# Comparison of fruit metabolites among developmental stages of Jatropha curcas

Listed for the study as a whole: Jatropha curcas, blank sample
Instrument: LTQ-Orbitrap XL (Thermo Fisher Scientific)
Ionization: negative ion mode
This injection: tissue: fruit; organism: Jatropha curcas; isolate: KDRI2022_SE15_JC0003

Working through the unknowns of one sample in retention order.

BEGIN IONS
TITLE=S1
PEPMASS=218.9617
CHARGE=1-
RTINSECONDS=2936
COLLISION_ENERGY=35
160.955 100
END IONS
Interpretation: Ion formula probably C8H5Cl2O3-. Much of the strong signal is not assigned to this ion.

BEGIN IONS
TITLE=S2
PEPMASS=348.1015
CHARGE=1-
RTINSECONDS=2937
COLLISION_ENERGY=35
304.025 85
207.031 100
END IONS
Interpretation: Tentatively Ampicillin, CC1(C)SC2C(NC(=O)C(N)c3ccccc3)C(=O)N2C1C(=O)O or a related isomer (C16H19N3O4S, [M-H]-). This scan alone may not settle the call. Confidence 0.68.
Ranked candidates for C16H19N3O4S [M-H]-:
  Ampicillin, CC1(C)SC2C(NC(=O)C(N)c3ccccc3)C(=O)N2C1C(=O)O (0.68)
  Penicillin T, CC1(C)SC2C(NC(=O)Cc3ccc(N)cc3)C(=O)N2C1C(=O)O (0.03)
  none of these (0.29)

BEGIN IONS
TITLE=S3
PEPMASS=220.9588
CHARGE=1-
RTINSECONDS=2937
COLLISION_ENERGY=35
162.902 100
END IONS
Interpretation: Ion formula probably C8H5Cl2O3-. What was isolated is the M+2 isotope of that ion.

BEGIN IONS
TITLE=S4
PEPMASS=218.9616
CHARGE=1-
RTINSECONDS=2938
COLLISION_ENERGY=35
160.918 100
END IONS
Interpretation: Ion formula probably C8H5Cl2O3-. This scan alone may not settle the call. Much of the strong signal is not assigned to this ion.

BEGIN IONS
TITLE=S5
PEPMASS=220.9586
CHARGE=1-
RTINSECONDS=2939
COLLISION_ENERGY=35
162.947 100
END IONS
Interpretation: Ion formula C8H5Cl2O3-; adduct and structure open. What was isolated is the M+2 isotope of that ion.

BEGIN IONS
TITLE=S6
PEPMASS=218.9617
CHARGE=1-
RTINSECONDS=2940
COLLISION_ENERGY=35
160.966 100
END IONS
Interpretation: Ion formula probably C8H5Cl2O3-. Much of the strong signal is not assigned to this ion.

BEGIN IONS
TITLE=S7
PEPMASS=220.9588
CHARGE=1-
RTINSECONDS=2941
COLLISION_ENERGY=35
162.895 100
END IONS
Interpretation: Ion formula probably C8H5Cl2O3-. What was isolated is the M+2 isotope of that ion.

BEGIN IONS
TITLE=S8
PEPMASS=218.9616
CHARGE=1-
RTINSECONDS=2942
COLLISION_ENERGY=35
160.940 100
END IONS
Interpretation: Ion formula C8H5Cl2O3-; adduct and structure open. This scan alone may not settle the call. Much of the strong signal is not assigned to this ion.

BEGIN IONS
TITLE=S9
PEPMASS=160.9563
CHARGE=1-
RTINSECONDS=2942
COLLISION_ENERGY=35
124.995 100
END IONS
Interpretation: Ion formula probably C6H3Cl2O-. May be an in-source fragment. Much of the strong signal is not assigned to this ion.

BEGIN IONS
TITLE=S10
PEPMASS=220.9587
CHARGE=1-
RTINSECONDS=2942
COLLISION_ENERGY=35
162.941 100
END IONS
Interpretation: Ion formula probably C8H5Cl2O3-. What was isolated is the M+2 isotope of that ion.

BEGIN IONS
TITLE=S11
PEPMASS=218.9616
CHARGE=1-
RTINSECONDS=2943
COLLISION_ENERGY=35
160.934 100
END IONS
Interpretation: Ion formula probably C8H5Cl2O3-. Much of the strong signal is not assigned to this ion.

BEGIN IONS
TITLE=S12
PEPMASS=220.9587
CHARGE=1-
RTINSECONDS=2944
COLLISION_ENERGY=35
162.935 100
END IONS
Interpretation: [M-H]- of C8H6Cl2O3; best candidate, uncertain: 2,4-Dichlorophenoxyacetic acid, O=C(O)COc1ccc(Cl)cc1Cl. Class: Benzene and substituted derivatives. What was isolated is the M+2 isotope of that ion. Confidence 0.61.

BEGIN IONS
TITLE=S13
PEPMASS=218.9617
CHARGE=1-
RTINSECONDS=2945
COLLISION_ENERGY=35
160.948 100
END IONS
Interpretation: Ion formula C8H5Cl2O3-; adduct and structure open. This scan alone may not settle the call. Much of the strong signal is not assigned to this ion.

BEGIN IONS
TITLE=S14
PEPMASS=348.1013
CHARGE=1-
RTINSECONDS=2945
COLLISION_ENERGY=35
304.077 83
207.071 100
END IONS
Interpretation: Ion formula probably C16H18N3O4S-. This scan alone may not settle the call.

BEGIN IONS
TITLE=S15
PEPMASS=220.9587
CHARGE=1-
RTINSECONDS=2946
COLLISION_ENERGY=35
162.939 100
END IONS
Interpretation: Ion formula C8H5Cl2O3-; adduct and structure open. What was isolated is the M+2 isotope of that ion.
